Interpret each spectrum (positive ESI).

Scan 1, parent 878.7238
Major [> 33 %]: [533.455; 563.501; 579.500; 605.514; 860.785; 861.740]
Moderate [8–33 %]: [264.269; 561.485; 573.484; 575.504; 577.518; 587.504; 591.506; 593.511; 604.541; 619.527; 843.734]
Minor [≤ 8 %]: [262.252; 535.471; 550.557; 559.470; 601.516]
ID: Tentative composition C56H96NO6+. Confidence 0.60. Eluted at 9.7 min.
Peaks:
  262.252 C18H32N+
  264.269 C18H34N+
  533.455 C34H61O4+
  535.471 C34H63O4+
  550.557 C36H72NO2+
  559.470 C36H63O4+
  561.485 C36H65O4+
  563.501 C36H67O4+
  573.484 C37H65O4+
  575.504 C37H67O4+
  577.518 C37H69O4+
  579.500 C36H67O5+
  587.504 C38H67O4+
  593.511 C37H69O5+
  601.516 C39H69O4+
  604.541 C39H72O4+•
  605.514 C38H69O5+
  619.527 C39H71O5+

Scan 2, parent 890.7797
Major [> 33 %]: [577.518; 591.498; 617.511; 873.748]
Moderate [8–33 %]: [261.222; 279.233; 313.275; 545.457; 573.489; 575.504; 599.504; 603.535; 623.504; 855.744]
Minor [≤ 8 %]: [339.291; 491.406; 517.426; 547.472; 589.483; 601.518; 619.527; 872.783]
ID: Tentative composition C55H104NO7+. Eluted at 9.7 min.
Peaks:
  261.222 C18H29O+
  279.233 C18H31O2+
  313.275 C19H37O3+
  339.291 C21H39O3+
  517.426 C33H57O4+
  545.457 C35H61O4+
  547.472 C35H63O4+
  573.489 C37H65O4+
  575.504 C37H67O4+
  577.518 C37H69O4+
  589.483 C37H65O5+
  591.498 C37H67O5+
  601.518 C39H69O4+
  603.535 C39H71O4+
  617.511 C39H69O5+
  619.527 C39H71O5+
  855.744 C55H99O6+ (loss of H2O + NH3)

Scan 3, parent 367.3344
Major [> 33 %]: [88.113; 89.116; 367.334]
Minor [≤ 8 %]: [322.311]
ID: Composition C27H43+; not identified further. Possibly formed in the source. Much of the strong signal is not assigned to this ion. Eluted at 9.7 min.

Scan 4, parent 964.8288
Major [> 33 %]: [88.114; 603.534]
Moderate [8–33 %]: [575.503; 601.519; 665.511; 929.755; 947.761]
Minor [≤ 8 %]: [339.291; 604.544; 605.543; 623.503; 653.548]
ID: Tentative composition C62H110NO6+. Confidence 0.59. Eluted at 9.9 min.
Peaks:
  339.291 C21H39O3+
  575.503 C37H67O4+
  601.519 C39H69O4+
  603.534 C39H71O4+
  604.544 C42H70NO+
  623.503 C41H67O4+
  653.548 C43H73O4+
  665.511 C43H69O5+

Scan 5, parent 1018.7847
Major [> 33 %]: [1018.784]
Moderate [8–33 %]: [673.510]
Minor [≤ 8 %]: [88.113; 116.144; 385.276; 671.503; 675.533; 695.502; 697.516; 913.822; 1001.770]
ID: Tentative composition C67H104NO6+. Class: Glycerolipids. Confidence 0.87. Eluted at 9.9 min.
Peaks:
  671.503 C45H67O4+
  673.510 C44H67NO4+•
  675.533 C45H71O4+
  695.502 C47H67O4+
  697.516 C47H69O4+
  1018.784 C67H104NO6+ precursor

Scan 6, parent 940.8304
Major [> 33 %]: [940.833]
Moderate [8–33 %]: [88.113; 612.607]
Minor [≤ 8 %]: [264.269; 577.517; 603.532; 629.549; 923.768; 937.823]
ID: Tentative composition C60H110NO6+. Confidence 0.70. Eluted at 10.0 min.
Peaks:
  264.269 C18H34N+
  577.517 C37H69O4+
  603.532 C39H71O4+
  612.607 C42H78NO+
  629.549 C41H73O4+
  940.833 C60H110NO6+ precursor

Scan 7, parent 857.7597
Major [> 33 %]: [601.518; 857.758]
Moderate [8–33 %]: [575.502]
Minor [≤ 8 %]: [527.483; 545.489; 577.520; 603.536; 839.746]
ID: Tentative composition C55H101O6+. Eluted at 10.4 min.
Peaks:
  527.483 C36H63O2+
  575.502 C37H67O4+
  577.520 C37H69O4+
  601.518 C39H69O4+
  603.536 C39H71O4+
  839.746 C55H99O5+ (loss of H2O)
  857.758 C55H101O6+ precursor

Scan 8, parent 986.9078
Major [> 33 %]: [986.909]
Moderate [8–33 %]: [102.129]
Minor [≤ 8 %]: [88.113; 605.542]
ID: Tentative composition C63H120NO6+. A better scan would help confirm this. Confidence 0.77. Eluted at 10.7 min.

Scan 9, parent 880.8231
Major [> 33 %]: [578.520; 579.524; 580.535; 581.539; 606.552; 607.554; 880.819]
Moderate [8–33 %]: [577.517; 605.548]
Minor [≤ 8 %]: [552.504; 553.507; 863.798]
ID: Composition C55H108NO6+; not identified further. Class: Glycerolipids. The selected precursor is its M+2 isotope peak. Confidence 0.98. Eluted at 10.8 min.

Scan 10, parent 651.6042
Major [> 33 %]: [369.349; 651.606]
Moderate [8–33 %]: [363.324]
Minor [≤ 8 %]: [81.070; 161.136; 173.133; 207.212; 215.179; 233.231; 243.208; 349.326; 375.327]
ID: By mass alone: 173.133 C13H17+, 81.070 C6H9+. Formula candidates: C40H79N2O4+ 0.28. Eluted at 11.0 min.

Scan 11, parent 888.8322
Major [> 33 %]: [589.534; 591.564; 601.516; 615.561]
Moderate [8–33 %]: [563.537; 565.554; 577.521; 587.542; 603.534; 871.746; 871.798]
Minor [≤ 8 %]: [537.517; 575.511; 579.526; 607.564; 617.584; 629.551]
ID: Composition C57H110NO5+; not identified further. A better scan would help confirm this. Eluted at 11.0 min.

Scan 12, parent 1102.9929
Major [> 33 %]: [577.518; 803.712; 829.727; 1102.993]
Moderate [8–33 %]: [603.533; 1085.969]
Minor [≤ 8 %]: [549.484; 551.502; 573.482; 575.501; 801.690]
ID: Tentative composition C69H132NO8+. Confidence 0.67. Eluted at 11.1 min.
Peaks:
  803.712 C51H95O6+
  829.727 C53H97O6+
  1085.969 C69H129O8+ (loss of NH3)
  1102.993 C69H132NO8+ precursor

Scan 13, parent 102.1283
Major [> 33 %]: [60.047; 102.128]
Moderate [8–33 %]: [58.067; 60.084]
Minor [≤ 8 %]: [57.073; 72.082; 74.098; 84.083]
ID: Tentative composition C6H16N+. Possibly formed in the source. Eluted at 11.1 min.

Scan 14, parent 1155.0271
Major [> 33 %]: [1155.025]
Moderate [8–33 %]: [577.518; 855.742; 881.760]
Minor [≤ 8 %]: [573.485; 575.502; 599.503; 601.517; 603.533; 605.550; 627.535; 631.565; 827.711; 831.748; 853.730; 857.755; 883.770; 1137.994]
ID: Tentatively CCCCCC=CCC=CCCCCCCCC(=O)OCC(COC(=O)CCCCCCCC=CCC=CCCCCC)OC(=O)CCCCCC(CCCCCCCCCCC)OC(=O)CCCCCCCCCCCCCCC or a related isomer (C73H132O8, [M+NH4]+). Class: Glycerolipids. Confidence 0.53. Eluted at 11.2 min.
Structure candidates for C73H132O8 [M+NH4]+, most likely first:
  CCCCCC=CCC=CCCCCCCCC(=O)OCC(COC(=O)CCCCCCCC=CCC=CCCCCC)OC(=O)CCCCCCCC(CCCCCCCCC)OC(=O)CCCCCCCCCCCCCCC, p=0.22
  CCCCCC=CCC=CCCCCCCCC(=O)OCC(COC(=O)CCCCCCCC=CCC=CCCCCC)OC(=O)CCCCCC(CCCCCCCCCCC)OC(=O)CCCCCCCCCCCCCCC, p=0.18
  CCCCCC=CCC=CCCCCCCCC(=O)OCC(COC(=O)CCCCCCCC=CCC=CCCCCC)OC(=O)CCCC(CCCCCCCCCCCCC)OC(=O)CCCCCCCCCCCCCCC, p=0.13
  none of these, p=0.47
Peaks:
  827.711 C53H95O6+
  831.748 C53H99O6+
  853.730 C55H97O6+
  855.742 C55H99O6+
  857.755 C55H101O6+
  881.760 C57H101O6+
  883.770 C57H103O6+
  1137.994 C73H133O8+ (loss of NH3)
  1155.025 C73H136NO8+ precursor

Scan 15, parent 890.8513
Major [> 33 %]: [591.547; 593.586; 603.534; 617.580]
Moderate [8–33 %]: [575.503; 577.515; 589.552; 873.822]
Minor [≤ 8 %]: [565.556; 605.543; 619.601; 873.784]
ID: Composition C57H112NO5+; not identified further. A better scan would help confirm this. Eluted at 11.2 min.

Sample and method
Sample origin: Mus musculus
Method: QTOF positive mode
Medium: high fat diet for 10 weeks
Material: liver
Genotype: wild type
Project: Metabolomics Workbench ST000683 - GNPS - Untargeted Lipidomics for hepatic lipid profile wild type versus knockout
